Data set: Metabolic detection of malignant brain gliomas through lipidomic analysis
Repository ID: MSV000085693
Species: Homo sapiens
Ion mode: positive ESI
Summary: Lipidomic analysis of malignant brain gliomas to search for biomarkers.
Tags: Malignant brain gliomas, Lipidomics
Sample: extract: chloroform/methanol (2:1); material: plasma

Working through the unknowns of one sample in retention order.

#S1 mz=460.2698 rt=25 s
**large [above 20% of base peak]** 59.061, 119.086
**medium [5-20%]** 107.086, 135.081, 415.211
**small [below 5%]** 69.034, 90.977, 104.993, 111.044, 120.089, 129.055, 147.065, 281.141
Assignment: Low-mass fragments fit 119.086 C9H11+, 107.086 C8H11+, 59.061 C2H7N2+. No confident formula. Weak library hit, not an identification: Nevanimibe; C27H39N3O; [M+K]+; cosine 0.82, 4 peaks.

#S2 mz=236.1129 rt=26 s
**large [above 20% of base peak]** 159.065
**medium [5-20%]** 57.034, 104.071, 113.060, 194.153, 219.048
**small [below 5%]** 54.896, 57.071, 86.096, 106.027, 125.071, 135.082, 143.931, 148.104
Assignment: [M+NH4]+ of C9H14O6; probably triacetin, CC(=O)OCC(COC(C)=O)OC(C)=O or a near isomer.
Chance of each structure for C9H14O6 [M+NH4]+: triacetin, CC(=O)OCC(COC(C)=O)OC(C)=O (0.42); 1,1-diacetyloxypropan-2-yl acetate, CC(=O)OC(C)C(OC(C)=O)OC(C)=O (0.04); something else (0.54)

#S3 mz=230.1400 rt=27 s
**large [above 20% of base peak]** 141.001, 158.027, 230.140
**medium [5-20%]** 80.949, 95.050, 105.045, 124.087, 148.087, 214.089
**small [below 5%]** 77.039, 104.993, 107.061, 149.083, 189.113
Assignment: Tentative composition C11H20NO4+. This scan alone may not settle the call. Much of the strong signal is not assigned to this ion.

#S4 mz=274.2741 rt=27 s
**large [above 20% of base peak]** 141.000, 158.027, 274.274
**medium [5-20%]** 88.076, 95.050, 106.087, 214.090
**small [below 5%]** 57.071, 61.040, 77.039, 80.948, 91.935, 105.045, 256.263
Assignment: The ion is C16H36NO2+.

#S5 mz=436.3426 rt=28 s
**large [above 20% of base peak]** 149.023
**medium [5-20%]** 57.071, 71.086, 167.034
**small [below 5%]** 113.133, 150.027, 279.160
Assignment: Likely formula C26H42O4 ([M+NH4]+, ion C26H46NO4+). Class: Benzene and substituted derivatives.
Chance of each structure for C26H42O4 [M+NH4]+: Dinonyl phthalate, CCCCCCCCCOC(=O)c1ccccc1C(=O)OCCCCCCCCC (0.11); Octyl decyl phthalate, CCCCCCCCCCOC(=O)c1ccccc1C(=O)OCCCCCCCC (0.05); 1-O-heptyl 2-O-undecyl benzene-1,2-dicarboxylate, CCCCCCCCCCCOC(=O)c1ccccc1C(=O)OCCCCCCC (0.04); bis(2-ethylheptyl) benzene-1,2-dicarboxylate, CCCCCC(CC)COC(=O)c1ccccc1C(=O)OCC(CC)CCCCC (0.03); something else (0.77)

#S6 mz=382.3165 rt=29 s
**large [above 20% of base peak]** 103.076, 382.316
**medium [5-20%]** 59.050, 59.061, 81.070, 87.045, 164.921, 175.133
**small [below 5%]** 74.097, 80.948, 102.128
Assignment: Low-mass fragments fit 102.128 C6H16N+, 87.045 C4H7O2+, 81.070 C6H9+, 74.097 C4H12N+, 59.061 C2H7N2+, 59.050 C3H7O+. Tentative formulas, best first: C20H40N5O2+ 0.31. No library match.

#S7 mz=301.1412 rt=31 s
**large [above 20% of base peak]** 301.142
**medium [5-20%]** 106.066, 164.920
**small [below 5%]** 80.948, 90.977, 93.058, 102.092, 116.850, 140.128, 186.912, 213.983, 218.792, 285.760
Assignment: Low-mass fragments fit 106.066 C7H8N+, 102.092 C5H12NO+. No confident formula. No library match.

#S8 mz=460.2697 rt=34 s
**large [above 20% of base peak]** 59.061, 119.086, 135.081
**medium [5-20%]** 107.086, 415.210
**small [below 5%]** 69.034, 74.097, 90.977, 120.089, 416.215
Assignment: Low-mass fragments fit 119.086 C9H11+, 107.086 C8H11+, 59.061 C2H7N2+. No confident formula. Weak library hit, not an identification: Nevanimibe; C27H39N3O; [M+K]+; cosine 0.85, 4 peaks.

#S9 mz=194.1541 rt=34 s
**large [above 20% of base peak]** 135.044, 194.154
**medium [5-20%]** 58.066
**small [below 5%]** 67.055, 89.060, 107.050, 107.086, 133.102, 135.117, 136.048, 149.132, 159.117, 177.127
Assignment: Likely formula C12H19NO ([M+H]+, ion C12H20NO+).

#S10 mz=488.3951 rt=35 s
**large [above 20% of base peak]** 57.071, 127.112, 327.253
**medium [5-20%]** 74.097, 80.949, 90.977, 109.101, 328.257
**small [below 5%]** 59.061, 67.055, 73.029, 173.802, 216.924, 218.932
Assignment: Tentative composition C27H54NO6+.

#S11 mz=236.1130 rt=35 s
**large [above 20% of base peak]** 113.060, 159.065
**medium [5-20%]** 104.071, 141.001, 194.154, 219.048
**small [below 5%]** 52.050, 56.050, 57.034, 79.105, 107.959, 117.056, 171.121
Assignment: Precursor loses C5H8O4 to 104.071. [M+NH4]+ of C9H14O6; probably triacetin, CC(=O)OCC(COC(C)=O)OC(C)=O or a near isomer.
Chance of each structure for C9H14O6 [M+NH4]+: triacetin, CC(=O)OCC(COC(C)=O)OC(C)=O (0.42); 1,1-diacetyloxypropan-2-yl acetate, CC(=O)OC(C)C(OC(C)=O)OC(C)=O (0.04); something else (0.54)

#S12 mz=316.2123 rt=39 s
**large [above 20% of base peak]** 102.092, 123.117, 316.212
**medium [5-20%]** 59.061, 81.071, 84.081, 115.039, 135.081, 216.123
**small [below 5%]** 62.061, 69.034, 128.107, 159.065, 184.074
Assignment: Likely formula C16H29NO5 ([M+H]+, ion C16H30NO5+).
Chance of each structure for C16H29NO5 [M+H]+: COC(=O)CCC(=O)OCCN1C(C)(C)CC(O)CC1(C)C (0.11); CC1(C)CC(OC(=O)CCCC(=O)O)CC(C)(C)N1CCO (in silico) (0.03); COC(=O)CCC(=O)OC1CC(C)(C)N(CCO)C(C)(C)C1 (in silico) (0.03); something else (0.83)

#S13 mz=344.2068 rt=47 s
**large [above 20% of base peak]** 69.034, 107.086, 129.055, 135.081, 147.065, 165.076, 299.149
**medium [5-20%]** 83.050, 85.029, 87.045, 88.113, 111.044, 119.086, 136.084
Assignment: Precursor loses C2H7N to 299.149. Tentative composition C17H30NO6+.

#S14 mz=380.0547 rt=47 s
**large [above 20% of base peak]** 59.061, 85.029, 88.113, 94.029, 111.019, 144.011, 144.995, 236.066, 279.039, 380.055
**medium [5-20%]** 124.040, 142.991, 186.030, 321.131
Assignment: Low-mass fragments fit 111.019 C4H3N2O2+, 88.113 C5H14N+, 85.029 C4H5O2+, 59.061 C2H7N2+. Tentative formulas, best first: C16H15FN3O3S2+ 0.62; C15H14N3O7S+ 0.38. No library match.

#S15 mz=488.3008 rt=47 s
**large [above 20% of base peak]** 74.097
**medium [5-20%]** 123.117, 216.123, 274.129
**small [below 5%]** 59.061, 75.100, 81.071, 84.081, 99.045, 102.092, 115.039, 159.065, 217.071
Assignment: Low-mass fragments fit 123.117 C9H15+, 74.097 C4H12N+. Tentative formulas, best first: C28H42NO6+ 0.62. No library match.

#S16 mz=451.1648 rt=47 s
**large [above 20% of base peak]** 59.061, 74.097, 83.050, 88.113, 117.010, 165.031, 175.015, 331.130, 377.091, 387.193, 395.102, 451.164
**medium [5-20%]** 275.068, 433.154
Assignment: Low-mass fragments fit 88.113 C5H14N+, 83.050 C5H7O+, 74.097 C4H12N+, 59.061 C2H7N2+. Tentative formulas, best first: C21H28N2O7P+ 0.09. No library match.

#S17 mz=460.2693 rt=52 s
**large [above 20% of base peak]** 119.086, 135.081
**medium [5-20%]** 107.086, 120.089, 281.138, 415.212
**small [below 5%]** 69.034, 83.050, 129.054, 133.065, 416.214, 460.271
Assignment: Precursor loses C2H7N to 415.212. Low-mass fragments fit 119.086 C9H11+, 107.086 C8H11+. Tentative formulas, best first: C26H38NO6+ 0.60. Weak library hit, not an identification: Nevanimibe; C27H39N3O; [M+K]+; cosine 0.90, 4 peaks.

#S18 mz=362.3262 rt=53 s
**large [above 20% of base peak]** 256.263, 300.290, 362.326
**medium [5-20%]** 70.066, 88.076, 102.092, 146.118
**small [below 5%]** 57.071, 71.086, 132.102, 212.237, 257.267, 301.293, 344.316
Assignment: Tentatively CCCCCCCCCCCCN(CCOCCO)CCOCCO or a related isomer (C20H43NO4, [M+H]+).
Chance of each structure for C20H43NO4 [M+H]+: CCCCCCCCCCCCN(CCOCCO)CCOCCO (0.56); something else (0.44)

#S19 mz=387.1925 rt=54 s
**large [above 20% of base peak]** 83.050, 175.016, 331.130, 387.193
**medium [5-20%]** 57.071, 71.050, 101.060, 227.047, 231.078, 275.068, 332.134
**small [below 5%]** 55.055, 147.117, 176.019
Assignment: Precursor loses C4H8 to 331.130. Tentative composition C21H27N2O5+.

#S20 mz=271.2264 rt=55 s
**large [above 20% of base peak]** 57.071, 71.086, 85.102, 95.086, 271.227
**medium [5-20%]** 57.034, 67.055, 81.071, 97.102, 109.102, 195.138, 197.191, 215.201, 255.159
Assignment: Tentatively the lipid MG 13:0 (C16H32O4, [M+H-H2O]+).

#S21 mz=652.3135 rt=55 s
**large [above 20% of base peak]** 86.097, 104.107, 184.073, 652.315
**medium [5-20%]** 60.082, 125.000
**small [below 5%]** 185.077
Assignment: Low-mass fragments fit 104.107 C5H14NO+, 86.097 C5H12N+, 60.082 C3H10N+. No confident formula. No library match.

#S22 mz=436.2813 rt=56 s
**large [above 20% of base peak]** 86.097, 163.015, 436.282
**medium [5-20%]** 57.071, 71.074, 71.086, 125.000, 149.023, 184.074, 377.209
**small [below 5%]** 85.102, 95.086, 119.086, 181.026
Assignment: Precursor loses C3H9N to 377.209. Tentatively the lipid LPC 13:0 (C21H44NO7P, [M+H-H2O]+). This ion alone may not settle the call.

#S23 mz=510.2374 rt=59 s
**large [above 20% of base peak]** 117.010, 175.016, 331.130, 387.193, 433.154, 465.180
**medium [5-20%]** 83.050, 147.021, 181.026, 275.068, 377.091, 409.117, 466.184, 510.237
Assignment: Precursor loses C2H7N to 465.180. Low-mass fragments fit 83.050 C5H7O+. No confident formula. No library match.

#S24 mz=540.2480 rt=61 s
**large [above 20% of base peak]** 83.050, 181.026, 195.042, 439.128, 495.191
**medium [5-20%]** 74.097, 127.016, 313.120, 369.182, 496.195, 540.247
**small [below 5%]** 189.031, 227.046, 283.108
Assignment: Precursor loses C2H7N to 495.191. Low-mass fragments fit 83.050 C5H7O+, 74.097 C4H12N+. No confident formula. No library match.

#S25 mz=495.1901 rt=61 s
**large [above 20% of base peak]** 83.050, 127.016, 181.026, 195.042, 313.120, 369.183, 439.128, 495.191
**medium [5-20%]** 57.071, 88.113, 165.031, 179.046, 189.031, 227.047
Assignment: Precursor loses C4H8 to 439.128. Low-mass fragments fit 88.113 C5H14N+, 83.050 C5H7O+, 57.071 C4H9+. No confident formula. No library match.

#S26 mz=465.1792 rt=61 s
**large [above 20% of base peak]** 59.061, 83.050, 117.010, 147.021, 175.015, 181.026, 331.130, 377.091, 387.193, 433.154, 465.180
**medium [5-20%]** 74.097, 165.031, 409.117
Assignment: Precursor loses CH4O to 433.154, C4H8 to 409.117. Low-mass fragments fit 83.050 C5H7O+, 74.097 C4H12N+, 59.061 C2H7N2+. No confident formula. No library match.

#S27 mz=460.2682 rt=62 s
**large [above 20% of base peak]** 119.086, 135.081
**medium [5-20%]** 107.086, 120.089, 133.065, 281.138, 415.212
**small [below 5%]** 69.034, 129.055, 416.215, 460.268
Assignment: Precursor loses C2H7N to 415.212. Low-mass fragments fit 119.086 C9H11+, 107.086 C8H11+. Tentative formulas, best first: C26H38NO6+ 0.63. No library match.

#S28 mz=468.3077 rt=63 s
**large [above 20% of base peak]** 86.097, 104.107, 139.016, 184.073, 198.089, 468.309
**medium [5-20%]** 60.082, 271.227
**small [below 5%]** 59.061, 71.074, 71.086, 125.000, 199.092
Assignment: Tentatively CCCCCCCCCCCCC(=O)OCC(O)COP(=O)(OC)OCC[N+](C)(C)C or a related isomer (C22H47NO7P, [M]+). Class: Glycerophospholipids.
Chance of each structure for C22H47NO7P [M]+: CCCCCCCCCCCCC(=O)OCC(O)COP(=O)(OC)OCC[N+](C)(C)C (0.50); CCCCCCCCCCCC(=O)OCC(COP(=O)(OC)OCC[N+](C)(C)C)OC (in silico) (0.04); something else (0.46)

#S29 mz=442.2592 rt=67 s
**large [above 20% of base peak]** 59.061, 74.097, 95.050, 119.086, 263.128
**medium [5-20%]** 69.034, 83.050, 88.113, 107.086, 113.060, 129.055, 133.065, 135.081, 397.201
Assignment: Low-mass fragments fit 119.086 C9H11+, 107.086 C8H11+, 88.113 C5H14N+, 83.050 C5H7O+, 74.097 C4H12N+, 69.034 C4H5O+, 59.061 C2H7N2+. No confident formula. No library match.
